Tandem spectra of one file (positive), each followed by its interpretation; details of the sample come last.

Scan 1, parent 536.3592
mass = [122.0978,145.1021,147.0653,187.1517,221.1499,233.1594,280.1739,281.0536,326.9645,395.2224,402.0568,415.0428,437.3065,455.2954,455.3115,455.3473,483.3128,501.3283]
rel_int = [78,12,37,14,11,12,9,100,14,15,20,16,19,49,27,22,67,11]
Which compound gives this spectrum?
Main product ions: 483.3128 C30H43O5+, 122.0978 C8H12N+. Tentative composition C30H50NO7+. RT 359 s.

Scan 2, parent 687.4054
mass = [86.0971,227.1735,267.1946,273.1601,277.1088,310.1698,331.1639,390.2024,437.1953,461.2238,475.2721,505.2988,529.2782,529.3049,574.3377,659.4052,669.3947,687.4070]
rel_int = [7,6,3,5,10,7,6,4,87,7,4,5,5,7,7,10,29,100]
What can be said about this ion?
Precursor loses H2O to 669.3947. Low-mass fragments fit 86.0971 C5H12N+. No formula scored well. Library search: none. RT 359 s.

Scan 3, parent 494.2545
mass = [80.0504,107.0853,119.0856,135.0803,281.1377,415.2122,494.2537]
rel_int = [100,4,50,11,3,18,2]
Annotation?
Low-mass fragments fit 80.0504 C5H6N+. Candidate ion formulas, none certain: C29H36NO6+, score 0.34. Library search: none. RT 360 s.

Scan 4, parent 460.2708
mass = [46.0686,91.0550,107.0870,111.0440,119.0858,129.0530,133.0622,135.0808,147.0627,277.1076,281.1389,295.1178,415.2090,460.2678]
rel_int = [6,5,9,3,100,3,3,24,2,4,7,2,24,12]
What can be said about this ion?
Low-mass fragments fit 119.0858 C9H11+, 107.0870 C8H11+. No formula scored well. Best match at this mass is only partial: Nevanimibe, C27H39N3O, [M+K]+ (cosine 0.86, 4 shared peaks). RT 360 s.

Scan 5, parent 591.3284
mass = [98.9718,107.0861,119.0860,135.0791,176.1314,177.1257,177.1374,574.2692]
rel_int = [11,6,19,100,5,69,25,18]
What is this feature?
Low-mass fragments fit 119.0860 C9H11+, 107.0861 C8H11+. No formula scored well. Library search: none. RT 362 s.

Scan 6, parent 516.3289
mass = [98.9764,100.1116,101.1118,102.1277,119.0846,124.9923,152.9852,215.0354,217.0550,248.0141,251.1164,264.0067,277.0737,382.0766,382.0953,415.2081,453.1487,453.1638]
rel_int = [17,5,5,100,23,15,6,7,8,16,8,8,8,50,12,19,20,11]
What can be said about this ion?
Tentative composition C30H44NO6+. The selected precursor is its M+2 isotope peak. Estimated probability 0.55. RT 363 s.

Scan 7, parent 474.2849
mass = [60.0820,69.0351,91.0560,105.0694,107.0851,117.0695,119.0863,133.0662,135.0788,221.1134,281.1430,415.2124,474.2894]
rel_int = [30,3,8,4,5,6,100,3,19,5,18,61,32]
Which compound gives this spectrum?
Precursor loses C3H9N to 415.2124. Tentative composition C27H40NO6+. This scan alone may not settle the call. Estimated probability 0.89. RT 364 s.

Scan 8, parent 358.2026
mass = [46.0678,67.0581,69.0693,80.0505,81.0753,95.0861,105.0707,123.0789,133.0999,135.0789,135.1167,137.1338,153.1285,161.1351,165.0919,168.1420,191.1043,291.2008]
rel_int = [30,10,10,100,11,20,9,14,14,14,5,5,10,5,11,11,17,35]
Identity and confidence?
Tentative composition C21H28NO4+. This scan alone may not settle the call. Estimated probability 0.76. RT 366 s.

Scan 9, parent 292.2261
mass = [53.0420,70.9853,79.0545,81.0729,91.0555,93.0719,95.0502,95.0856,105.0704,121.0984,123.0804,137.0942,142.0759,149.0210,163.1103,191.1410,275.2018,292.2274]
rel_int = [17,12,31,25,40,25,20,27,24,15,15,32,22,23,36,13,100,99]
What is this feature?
Assigned ions: 275.2018 C18H27O2+, 163.1103 C11H15O+, 91.0555 C7H7+. Tentative composition C18H30NO2+. Estimated probability 0.89. RT 367 s.

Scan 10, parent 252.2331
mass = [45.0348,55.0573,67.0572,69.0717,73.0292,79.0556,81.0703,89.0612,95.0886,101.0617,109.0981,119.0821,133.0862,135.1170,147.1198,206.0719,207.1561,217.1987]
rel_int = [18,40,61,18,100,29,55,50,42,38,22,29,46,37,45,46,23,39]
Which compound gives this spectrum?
Composition C16H30NO+; not identified further. This scan alone may not settle the call. Much of the strong signal is not assigned to this ion. RT 368 s.

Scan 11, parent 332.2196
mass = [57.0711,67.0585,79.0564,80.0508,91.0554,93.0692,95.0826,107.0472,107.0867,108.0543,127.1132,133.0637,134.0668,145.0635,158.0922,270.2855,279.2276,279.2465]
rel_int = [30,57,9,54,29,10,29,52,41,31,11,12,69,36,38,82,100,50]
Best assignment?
Low-mass fragments fit 127.1132 C8H15O+, 107.0867 C8H11+, 80.0508 C5H6N+, 57.0711 C4H9+. No formula scored well. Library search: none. RT 369 s.

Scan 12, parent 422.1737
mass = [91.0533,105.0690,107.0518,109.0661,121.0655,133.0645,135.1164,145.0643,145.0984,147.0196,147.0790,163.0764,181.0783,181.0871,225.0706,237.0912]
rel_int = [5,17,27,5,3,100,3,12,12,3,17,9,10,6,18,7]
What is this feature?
Candidate ion formulas, none certain: C20H28N3O5S+, score 0.21. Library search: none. RT 370 s.

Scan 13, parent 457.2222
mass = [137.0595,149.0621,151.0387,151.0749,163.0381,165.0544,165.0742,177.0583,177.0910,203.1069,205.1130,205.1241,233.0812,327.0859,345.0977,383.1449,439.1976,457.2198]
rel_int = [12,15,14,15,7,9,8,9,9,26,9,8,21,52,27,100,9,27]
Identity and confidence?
Candidate ion formulas, none certain: C19H38O10P+, score 0.24. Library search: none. RT 371 s.

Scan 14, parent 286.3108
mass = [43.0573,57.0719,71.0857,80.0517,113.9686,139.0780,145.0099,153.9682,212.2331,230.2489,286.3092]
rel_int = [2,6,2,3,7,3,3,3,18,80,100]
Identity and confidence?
Precursor loses C4H8 to 230.2489. Candidate ion formulas, none certain: C18H40NO+, score 0.16. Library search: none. RT 371 s.

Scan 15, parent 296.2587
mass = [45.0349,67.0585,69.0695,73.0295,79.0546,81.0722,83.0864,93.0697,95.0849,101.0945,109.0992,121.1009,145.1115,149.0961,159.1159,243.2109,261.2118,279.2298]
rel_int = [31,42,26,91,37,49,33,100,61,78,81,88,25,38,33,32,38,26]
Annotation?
Peaks explained: 149.0961 C10H13O+, 121.1009 C9H13+, 95.0849 C7H11+, 93.0697 C7H9+, 79.0546 C6H7+, 73.0295 C3H5O2+. Tentative composition C18H34NO2+. Estimated probability 0.86. RT 371 s.

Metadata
Source given for the study: unidentified soil organisms
Acquired on: TripleTOF 5600
Study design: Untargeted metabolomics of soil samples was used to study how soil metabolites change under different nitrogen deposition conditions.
Material: soil
Method: positive mode, TripleTOF 5600
Dataset: Nitrogen deposition soil samples
